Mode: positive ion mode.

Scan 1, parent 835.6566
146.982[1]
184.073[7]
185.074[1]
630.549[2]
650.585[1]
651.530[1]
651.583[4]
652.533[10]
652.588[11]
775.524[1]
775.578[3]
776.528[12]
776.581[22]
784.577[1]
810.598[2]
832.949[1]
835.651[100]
Tentatively the lipid SM 42:3;O2 (C47H91N2O6P, [M+Na]+). The selected precursor is its M+2 isotope peak. Estimated probability 0.63. Eluted at 445 s.

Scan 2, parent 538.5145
147.065[7]
236.236[14] = C16H30N+
252.266[7]
264.268[70] = C18H34N+
267.017[6]
281.050[34]
282.051[16]
282.279[11] = C18H36NO+
283.048[40]
299.064[7]
301.059[12]
328.963[7]
343.015[7]
416.036[7]
417.033[19]
490.499[6] = C33H64NO+
502.496[10] = C34H64NO+
505.106[29]
520.508[100] = C34H66NO2+
521.137[28]
522.134[7]
538.517[17] = C34H68NO3+ precursor
Tentatively the lipid Cer 34:1;O2 (C34H67NO3, [M+H]+). This scan alone may not settle the call. Estimated probability 0.59. Eluted at 413 s.

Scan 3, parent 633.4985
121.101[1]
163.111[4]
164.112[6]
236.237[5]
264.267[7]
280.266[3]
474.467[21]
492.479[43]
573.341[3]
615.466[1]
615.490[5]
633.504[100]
Formula candidates: C41H65N2O3+ (79% of fragment height). If right, neutral C41H64N2O3, [M+H]+. Assuming C41H65N2O3+: fragment formulas: 615.490 C41H63N2O2+, 474.467 C32H60NO+, 264.267 C18H34N+, 236.237 C16H30N+, 163.111 C11H15O+. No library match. Eluted at 317 s.

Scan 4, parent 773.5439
139.017[4]
184.073[25] = C9H12O4+•
185.076[7]
195.002[33]
198.088[100] = C10H14O4+•
199.092[15]
579.533[21] = C37H71O4+
601.516[8] = C39H69O4+
632.513[4]
758.570[5]
771.115[3]
Best ion formula, uncertain: C46H78O7P+. Another ion of the same compound would help confirm this. Estimated probability 0.50. Eluted at 382 s.

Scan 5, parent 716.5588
124.999[1]
184.072[32] = C5H15NO4P+
476.313[1]
575.501[30] = C37H67O4+
716.556[100] = C40H79NO7P+ precursor
Likely formula C40H78NO7P ([M+H]+, ion C40H79NO7P+). Likely class: Glycerophospholipids. Estimated probability 0.91. Eluted at 396 s.

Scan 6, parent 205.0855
57.071[2]
65.040[4]
93.035[5]
121.028[12] = C7H5O2+
127.958[2]
149.023[100] = C8H5O3+
170.967[3]
175.075[3]
[M+H-H2O]+ of C12H14O4; probably Monobutyl phthalate, CCCCOC(=O)c1ccccc1C(=O)O or a near isomer. Estimated probability 0.82. Eluted at 308 s.
Chance of each structure for C12H14O4 [M+H-H2O]+: Monobutyl phthalate, CCCCOC(=O)c1ccccc1C(=O)O, p=39%; other, p=61%

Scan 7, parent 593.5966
225.110[4]
237.239[1]
250.249[1]
251.256[1]
281.303[1]
282.277[1]
309.326[15] = C20H41N2+
310.310[41] = C20H40NO+
326.280[1]
327.336[13] = C20H43N2O+
338.343[1]
575.539[1]
575.587[4] = C38H75N2O+
591.685[1]
593.596[100] = C38H77N2O2+ precursor
[M+H]+ of C38H76N2O2; probably CCCCCCCCCCCCCCCCCC(=O)NCCNC(=O)CCCCCCCCCCCCCCCCC or a near isomer. Estimated probability 0.73. Eluted at 494 s.
Chance of each structure for C38H76N2O2 [M+H]+: CCCCCCCCCCCCCCCCCC(=O)NCCNC(=O)CCCCCCCCCCCCCCCCC, p=73%; other, p=27%

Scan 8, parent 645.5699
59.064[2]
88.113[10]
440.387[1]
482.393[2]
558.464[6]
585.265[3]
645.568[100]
Small ions: 88.113 C5H14N+. Formula candidates: C44H73N2O+ (60% of fragment height). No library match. Eluted at 299 s.

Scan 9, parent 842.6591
184.073[24] = C5H15NO4P+
185.075[1]
625.518[1]
783.587[1] = C45H84O8P+
784.576[1]
824.690[1]
837.691[1]
839.923[1]
842.663[100] = C48H93NO8P+ precursor
Likely formula C48H92NO8P ([M+H]+, ion C48H93NO8P+). Likely class: Glycerophospholipids. Estimated probability 0.81. Eluted at 498 s.

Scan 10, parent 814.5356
86.097[1]
184.073[16]
185.075[1]
206.016[1]
219.177[1]
518.299[1]
609.481[1]
609.497[1]
631.462[9]
631.478[6] = C37H69NaO4P+
631.504[1]
752.517[4]
753.537[1]
754.523[2]
755.463[9] = C42H69NaO8P+
755.531[1]
756.504[1]
756.548[42]
802.537[7]
806.551[1]
814.531[100] = C45H78NNaO8P+ precursor
Best ion formula, uncertain: C45H78NNaO8P+. This spectrum alone may not be enough to confirm it. Estimated probability 0.50. Eluted at 346 s.

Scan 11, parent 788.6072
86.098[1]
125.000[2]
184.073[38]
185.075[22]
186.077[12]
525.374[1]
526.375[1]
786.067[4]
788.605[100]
Best ion formula, uncertain: C44H85NO8P+. The selected precursor is its M+2 isotope peak. Eluted at 420 s.

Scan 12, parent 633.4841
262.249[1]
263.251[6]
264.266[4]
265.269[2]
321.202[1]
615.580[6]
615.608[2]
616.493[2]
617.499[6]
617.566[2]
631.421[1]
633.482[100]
Composition C37H70KO5+; not identified further. Another ion of the same compound would help confirm this. Eluted at 482 s.

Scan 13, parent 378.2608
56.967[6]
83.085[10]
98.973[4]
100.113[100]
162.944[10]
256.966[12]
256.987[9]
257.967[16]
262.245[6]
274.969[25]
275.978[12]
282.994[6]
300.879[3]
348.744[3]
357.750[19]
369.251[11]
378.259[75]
Small ions: 100.113 C6H14N+, 83.085 C6H11+. Formula: undetermined. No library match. Eluted at 306 s.

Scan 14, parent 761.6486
125.000[1]
184.073[80] = C5H15NO4P+
185.076[7]
186.078[1]
761.647[100] = C43H90N2O6P+ precursor
Likely formula C43H89N2O6P ([M+H]+, ion C43H90N2O6P+). Estimated probability 0.88. Eluted at 452 s.

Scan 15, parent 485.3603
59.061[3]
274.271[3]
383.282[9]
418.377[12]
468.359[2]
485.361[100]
Composition C29H50NaO4+; not identified further. Another ion of the same compound would help confirm this. Eluted at 307 s.

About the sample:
Source: Homo sapiens
Preparation in this study: Serum lipid extraction.
Material: serum
Method: LC-QTOF positive mode
Clinical group: benign multiple sclerosis
Data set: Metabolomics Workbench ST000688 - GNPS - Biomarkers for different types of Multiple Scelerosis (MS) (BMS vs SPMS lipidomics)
